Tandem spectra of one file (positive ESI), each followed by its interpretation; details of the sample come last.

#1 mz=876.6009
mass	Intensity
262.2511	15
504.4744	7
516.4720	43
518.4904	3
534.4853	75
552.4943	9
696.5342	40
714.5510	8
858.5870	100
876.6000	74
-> Tentative composition C46H86NO14+. RT 5.1 min.

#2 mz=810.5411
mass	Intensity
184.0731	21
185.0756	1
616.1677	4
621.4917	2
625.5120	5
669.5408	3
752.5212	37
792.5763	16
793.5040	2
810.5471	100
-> Tentative composition C48H77NO7P+. RT 5.1 min.

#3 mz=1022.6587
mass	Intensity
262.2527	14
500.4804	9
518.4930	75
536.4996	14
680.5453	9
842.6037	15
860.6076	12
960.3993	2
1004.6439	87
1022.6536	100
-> Losses from the precursor: C6H10O5 to 860.6076, C6H12O6 to 842.6037. No confident formula. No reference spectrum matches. RT 5.2 min.

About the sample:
Sample origin: Mus musculus
Sample metadata: health: control; genotype: db/m control; method: positive ion mode; material: Kidney
Title: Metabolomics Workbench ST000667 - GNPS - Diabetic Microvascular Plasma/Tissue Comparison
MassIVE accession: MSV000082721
